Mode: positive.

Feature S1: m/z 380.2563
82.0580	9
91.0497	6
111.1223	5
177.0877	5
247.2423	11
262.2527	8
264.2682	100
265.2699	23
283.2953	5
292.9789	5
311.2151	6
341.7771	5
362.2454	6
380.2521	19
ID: Ion formula C18H39NO5P+; adduct and structure open. Retention time: 7.6 min.

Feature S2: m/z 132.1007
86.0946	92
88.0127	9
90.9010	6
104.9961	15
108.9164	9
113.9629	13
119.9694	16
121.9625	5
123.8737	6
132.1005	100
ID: Ion formula C6H14NO2+; adduct and structure open. This scan alone may not settle the call. Retention time: 5.6 min.

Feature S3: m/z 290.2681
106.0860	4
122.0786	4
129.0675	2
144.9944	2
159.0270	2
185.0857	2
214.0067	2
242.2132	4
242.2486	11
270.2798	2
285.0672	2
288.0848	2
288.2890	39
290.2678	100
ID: Tentative composition C16H36NO3+. This scan alone may not settle the call. Retention time: 6.9 min.

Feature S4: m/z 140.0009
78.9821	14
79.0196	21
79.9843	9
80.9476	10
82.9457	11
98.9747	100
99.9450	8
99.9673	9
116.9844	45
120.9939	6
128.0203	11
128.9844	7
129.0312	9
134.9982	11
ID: Tentative composition C2H6NO4S+. The call may need more than this one scan. Some main peaks are unassigned, so the spectrum may be mixed. Retention time: 6.1 min.

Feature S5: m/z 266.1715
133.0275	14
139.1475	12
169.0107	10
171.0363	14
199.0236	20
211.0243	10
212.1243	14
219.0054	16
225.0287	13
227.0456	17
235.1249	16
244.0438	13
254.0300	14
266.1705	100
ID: Ion formula C13H25NNaO3+; adduct and structure open. Another ion of the same compound would help confirm this. Retention time: 5.9 min.

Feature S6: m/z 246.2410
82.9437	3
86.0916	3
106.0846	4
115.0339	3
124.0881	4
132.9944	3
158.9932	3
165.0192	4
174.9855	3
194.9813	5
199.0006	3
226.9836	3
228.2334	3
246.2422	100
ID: Tentative composition C14H32NO2+. This scan alone may not settle the call. Retention time: 5.8 min.

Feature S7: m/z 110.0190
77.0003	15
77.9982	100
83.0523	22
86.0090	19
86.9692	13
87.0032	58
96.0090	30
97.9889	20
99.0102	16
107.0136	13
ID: Likely magnesium adduct ion: MgC2H7O2Na+. This scan alone may not settle the call. Estimated probability 0.80. Retention time: 5.1 min.

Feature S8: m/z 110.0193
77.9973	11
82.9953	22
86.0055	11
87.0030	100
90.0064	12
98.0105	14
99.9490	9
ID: Likely magnesium adduct ion: MgC2H7O2Na+. This scan alone may not settle the call. Estimated probability 0.80. Retention time: 5.7 min.

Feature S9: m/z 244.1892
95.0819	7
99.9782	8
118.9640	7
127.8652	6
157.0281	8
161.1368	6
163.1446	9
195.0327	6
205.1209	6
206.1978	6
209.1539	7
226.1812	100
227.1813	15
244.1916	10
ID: Ion formula C13H26NO3+; adduct and structure open. This scan alone may not settle the call. Retention time: 6.0 min.

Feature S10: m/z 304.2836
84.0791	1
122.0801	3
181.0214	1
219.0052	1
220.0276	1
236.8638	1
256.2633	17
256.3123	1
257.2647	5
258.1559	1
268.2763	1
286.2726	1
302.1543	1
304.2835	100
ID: Tentative composition C17H38NO3+. This scan alone may not settle the call. Estimated probability 0.78. Retention time: 7.2 min.
Peak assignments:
- 122.0801: C4H12NO3+ (C13H26 lost)
- 256.2633: C16H34NO+ (CH4O2 lost)
- 286.2726: C17H36NO2+ (H2O lost)
- 304.2835: C17H38NO3+ precursor

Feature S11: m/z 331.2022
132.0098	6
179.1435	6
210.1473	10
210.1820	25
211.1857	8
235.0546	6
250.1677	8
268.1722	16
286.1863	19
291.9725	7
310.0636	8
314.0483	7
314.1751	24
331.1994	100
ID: Precursor loses NH3 to 314.1751. Retention time: 5.2 min.

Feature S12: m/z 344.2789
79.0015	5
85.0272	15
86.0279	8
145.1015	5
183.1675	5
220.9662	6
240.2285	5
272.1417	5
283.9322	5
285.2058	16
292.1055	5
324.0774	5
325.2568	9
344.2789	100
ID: Ion formula C19H38NO4+; adduct and structure open. Retention time: 7.2 min.

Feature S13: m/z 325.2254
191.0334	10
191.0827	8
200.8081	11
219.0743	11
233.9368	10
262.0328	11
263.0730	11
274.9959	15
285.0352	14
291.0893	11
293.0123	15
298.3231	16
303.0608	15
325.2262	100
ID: Tentative composition C21H29N2O+. This scan alone may not settle the call. Retention time: 5.5 min.

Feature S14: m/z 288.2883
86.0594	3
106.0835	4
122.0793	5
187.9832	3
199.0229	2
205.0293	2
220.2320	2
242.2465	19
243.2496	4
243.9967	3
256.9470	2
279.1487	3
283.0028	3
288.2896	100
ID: Tentative composition C17H38NO2+. Retention time: 6.8 min.

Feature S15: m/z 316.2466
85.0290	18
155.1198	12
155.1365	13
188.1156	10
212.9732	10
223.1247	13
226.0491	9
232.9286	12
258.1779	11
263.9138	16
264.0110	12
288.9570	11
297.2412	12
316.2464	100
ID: Tentative composition C17H34NO4+. This scan alone may not settle the call. Some main peaks are unassigned, so the spectrum may be mixed. Retention time: 6.4 min.

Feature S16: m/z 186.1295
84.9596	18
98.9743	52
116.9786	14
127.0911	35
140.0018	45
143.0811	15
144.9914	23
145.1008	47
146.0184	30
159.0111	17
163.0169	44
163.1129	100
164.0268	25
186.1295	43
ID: No annotation. Retention time: 5.7 min.

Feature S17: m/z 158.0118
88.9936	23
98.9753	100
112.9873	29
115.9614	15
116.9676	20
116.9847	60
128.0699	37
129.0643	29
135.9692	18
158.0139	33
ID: Likely inorganic or metal-containing ion. Estimated probability 0.65. Retention time: 6.3 min.

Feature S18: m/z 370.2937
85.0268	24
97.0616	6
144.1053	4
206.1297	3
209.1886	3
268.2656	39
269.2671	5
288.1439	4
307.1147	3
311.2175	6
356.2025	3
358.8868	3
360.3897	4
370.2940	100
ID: Ion formula C21H40NO4+; adduct and structure open. This scan alone may not settle the call. Retention time: 7.6 min.

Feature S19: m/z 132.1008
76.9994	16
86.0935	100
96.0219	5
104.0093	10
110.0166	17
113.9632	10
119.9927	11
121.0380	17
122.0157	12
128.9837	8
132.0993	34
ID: Ion formula C6H14NO2+; adduct and structure open. This scan alone may not settle the call. Retention time: 7.2 min.

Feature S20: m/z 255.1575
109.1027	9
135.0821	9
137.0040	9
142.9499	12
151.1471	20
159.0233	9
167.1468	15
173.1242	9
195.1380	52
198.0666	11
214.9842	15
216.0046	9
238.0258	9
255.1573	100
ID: Candidate ion formulas, none certain: C14H23O4+ (score 0.20, explains 22%). Retention time: 6.5 min.

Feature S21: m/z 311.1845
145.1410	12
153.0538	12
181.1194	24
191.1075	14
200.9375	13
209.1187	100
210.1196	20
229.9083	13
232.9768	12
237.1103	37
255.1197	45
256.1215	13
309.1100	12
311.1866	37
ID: Tentative composition C17H27O5+. The call may need more than this one scan. Retention time: 7.0 min.

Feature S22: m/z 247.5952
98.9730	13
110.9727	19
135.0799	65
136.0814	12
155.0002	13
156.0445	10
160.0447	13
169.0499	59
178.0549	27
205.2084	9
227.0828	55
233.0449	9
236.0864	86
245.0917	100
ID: Unassigned. Retention time: 7.5 min.

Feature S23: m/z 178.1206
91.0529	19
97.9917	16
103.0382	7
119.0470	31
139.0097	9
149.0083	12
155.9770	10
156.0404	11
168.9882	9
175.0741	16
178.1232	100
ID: Precursor loses C3H9N to 119.0470. Retention time: 5.2 min.

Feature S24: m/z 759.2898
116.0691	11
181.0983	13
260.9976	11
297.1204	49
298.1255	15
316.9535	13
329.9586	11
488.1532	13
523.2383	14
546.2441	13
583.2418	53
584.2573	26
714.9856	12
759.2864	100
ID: Candidate ion formulas, none certain: C42H44N2NaO10+ (score 0.30, explains 83%). Retention time: 6.3 min.

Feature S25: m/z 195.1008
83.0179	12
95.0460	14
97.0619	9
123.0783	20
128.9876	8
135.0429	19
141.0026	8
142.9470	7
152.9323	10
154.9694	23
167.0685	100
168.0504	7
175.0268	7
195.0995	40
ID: Tentative composition C11H15O3+. Estimated probability 0.89. Retention time: 7.4 min.
Peak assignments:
- 135.0429: C8H7O2+ (C3H8O lost)
- 167.0685: C9H11O3+ (C2H4 lost)
- 195.0995: C11H15O3+ precursor

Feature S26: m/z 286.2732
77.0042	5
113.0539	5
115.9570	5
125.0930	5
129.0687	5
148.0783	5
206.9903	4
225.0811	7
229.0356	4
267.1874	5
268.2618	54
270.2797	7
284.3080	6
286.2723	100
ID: Ion C17H36NO2+, likely [M+H]+ of C17H35NO2; structure open. Estimated probability 0.71. Retention time: 7.3 min.
Peak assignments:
- 268.2618: C17H34NO+ (H2O lost)
- 286.2723: C17H36NO2+ precursor

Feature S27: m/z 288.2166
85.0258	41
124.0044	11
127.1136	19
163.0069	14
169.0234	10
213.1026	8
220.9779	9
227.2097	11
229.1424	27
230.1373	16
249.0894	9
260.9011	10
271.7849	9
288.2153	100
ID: Ion formula C15H30NO4+; adduct and structure open. Retention time: 5.4 min.

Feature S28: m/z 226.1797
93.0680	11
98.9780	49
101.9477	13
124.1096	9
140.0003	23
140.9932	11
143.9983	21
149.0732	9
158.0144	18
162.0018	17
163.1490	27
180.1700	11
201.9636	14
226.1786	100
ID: Tentative composition C13H24NO2+. Another ion of the same compound would help confirm this. Some main peaks are unassigned, so the spectrum may be mixed. Retention time: 5.9 min.

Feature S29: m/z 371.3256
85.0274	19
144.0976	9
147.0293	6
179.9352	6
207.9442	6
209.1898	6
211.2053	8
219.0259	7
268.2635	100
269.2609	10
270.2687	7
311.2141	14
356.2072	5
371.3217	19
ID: Tentative composition C21H43N2O3+. This scan alone may not settle the call. Estimated probability 0.76. Retention time: 7.6 min.
Peak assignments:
- 85.0274: C4H5O2+
- 209.1898: C14H25O+ (C7H18N2O2 lost)
- 211.2053: C14H27O+ (C7H16N2O2 lost)
- 268.2635: C17H34NO+ (C4H9NO2 lost)
- 371.3217: C21H43N2O3+ precursor

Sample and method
Species: Mus musculus
Mass spectrometer: Bruker impact HD (Q-TOF)
Time: embryonic day 15.5
Study: Maternal and fetal metabolites during MIA (mosue) E15.5
Accession: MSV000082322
